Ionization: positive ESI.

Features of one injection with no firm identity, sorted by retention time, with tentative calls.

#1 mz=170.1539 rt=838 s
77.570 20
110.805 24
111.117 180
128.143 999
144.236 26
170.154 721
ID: C10H20NO+; most likely C10H19NO as [M+H]+. No structure assigned. (p = 0.92).
Peak assignments: 170.154 = C10H20NO+ precursor | 128.143 = C8H18N+ loss of C2H2O | 111.117 = C8H15+ loss of C2H5NO

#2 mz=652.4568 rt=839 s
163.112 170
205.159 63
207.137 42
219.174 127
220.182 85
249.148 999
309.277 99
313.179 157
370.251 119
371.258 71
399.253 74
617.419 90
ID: Candidate ion formulas, none certain: C40H62NO6+, score 0.57. Under C40H62NO6+: fragments: 617.419 C40H57O5+, 399.253 C25H35O4+, 371.258 C24H35O3+, 313.179 C20H25O3+, 249.148 C15H21O3+, 219.174 C15H23O+, 207.137 C13H19O2+, 205.159 C14H21O+, 163.112 C11H15O+.

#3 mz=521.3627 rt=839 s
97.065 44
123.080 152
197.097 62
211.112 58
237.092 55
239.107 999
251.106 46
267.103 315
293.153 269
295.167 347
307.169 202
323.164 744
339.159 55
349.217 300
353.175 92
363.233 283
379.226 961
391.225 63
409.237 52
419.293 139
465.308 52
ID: Best ion formula, uncertain: C34H49O4+. (p = 0.51).
Peak assignments: 419.293 = C29H39O2+ | 409.237 = C26H33O4+ | 391.225 = C26H31O3+ | 379.226 = C25H31O3+ | 363.233 = C25H31O2+ | 353.175 = C22H25O4+ | 349.217 = C24H29O2+ | 339.159 = C21H23O4+ | 323.164 = C21H23O3+ | 307.169 = C21H23O2+ | 293.153 = C20H21O2+ | 267.103 = C17H15O3+ | 251.106 = C17H15O2+ | 239.107 = C16H15O2+ | 237.092 = C16H13O2+ | 211.112 = C15H15O+ | 197.097 = C14H13O+ | 123.080 = C8H11O+ | 97.065 = C6H9O+

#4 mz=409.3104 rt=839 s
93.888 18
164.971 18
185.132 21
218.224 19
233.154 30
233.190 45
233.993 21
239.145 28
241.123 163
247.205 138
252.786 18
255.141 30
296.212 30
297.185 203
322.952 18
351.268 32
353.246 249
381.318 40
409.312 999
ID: C28H41O2+; most likely C28H40O2 as [M+H]+. No structure assigned. (p = 0.75).
Structure candidates for C28H40O2 [M+H]+, most likely first: CC(C)(C)C1=CC(=C2C=C(C(C)(C)C)C(=O)C(C(C)(C)C)=C2)C=C(C(C)(C)C)C1=O: 0.32 | CCCCC1=CC(=C2C=C(CCCC)C(=O)C(CCCC)=C2)C=C(CCCC)C1=O: 0.07 | CCC(C)C1=CC(=C2C=C(C(C)CC)C(=O)C(C(C)CC)=C2)C=C(C(C)CC)C1=O: 0.06 | CC(C)(C)C1=CC(=C2C=C(C(C)(C)C)C(=O)C(C(C)(C)C)=C2)C(=O)C(C(C)(C)C)=C1: 0.03 | something else: 0.52
Peak assignments: 409.312 = C28H41O2+ precursor | 353.246 = C24H33O2+ loss of C4H8 | 351.268 = C25H35O+ loss of C3H6O | 297.185 = C20H25O2+ | 296.212 = C21H28O+• | 247.205 = C17H27O+ | 241.123 = C16H17O2+ | 233.190 = C16H25O+ | 233.154 = C15H21O2+ | 185.132 = C14H17+

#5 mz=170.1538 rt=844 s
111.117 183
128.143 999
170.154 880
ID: C10H20NO+; most likely C10H19NO as [M+H]+. No structure assigned. (p = 0.92).
Peak assignments: 170.154 = C10H20NO+ precursor | 128.143 = C8H18N+ loss of C2H2O | 111.117 = C8H15+ loss of C2H5NO

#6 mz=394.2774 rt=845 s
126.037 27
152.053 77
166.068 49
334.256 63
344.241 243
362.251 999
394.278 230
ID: Losses from the precursor: CH4O to 362.251. Candidate ion formulas, none certain: C23H40NO2S+, score 0.89. The first would be C23H39NO2S as [M+H]+. Under C23H40NO2S+: fragments: 362.251 C22H36NOS+, 344.241 C22H34NS+, 334.256 C21H36NS+, 166.068 C9H12NS+, 152.053 C8H10NS+.

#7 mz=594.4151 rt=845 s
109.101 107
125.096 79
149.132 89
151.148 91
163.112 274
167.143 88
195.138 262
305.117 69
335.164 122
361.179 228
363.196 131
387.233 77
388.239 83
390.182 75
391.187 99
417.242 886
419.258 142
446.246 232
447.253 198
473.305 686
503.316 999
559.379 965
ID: Best ion formula, uncertain: C35H57NNaO5+. This ion alone may not settle the call. Much of the strong signal is not assigned to this ion.

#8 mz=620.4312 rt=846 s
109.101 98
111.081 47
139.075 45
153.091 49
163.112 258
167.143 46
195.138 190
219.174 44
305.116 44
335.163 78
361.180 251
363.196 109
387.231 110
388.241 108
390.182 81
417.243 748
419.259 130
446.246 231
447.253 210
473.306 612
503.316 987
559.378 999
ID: C39H58NO5+; most likely C39H54O5 as [M+NH4]+. No structure assigned. (p = 0.74).
Peak assignments: 559.378 = C37H51O4+ loss of C2H7NO | 503.316 = C33H43O4+ | 473.306 = C32H41O3+ | 447.253 = C29H35O4+ | 446.246 = C29H34O4+• | 419.259 = C28H35O3+ | 417.243 = C28H33O3+ | 388.241 = C27H32O2+• | 387.231 = C27H31O2+ | 363.196 = C24H27O3+ | 361.180 = C24H25O3+ | 335.163 = C22H23O3+ | 305.116 = C20H17O3+ | 219.174 = C15H23O+ | 195.138 = C12H19O2+ | 167.143 = C11H19O+ | 163.112 = C11H15O+ | 153.091 = C9H13O2+ | 139.075 = C8H11O2+ | 111.081 = C7H11O+ | 109.101 = C8H13+
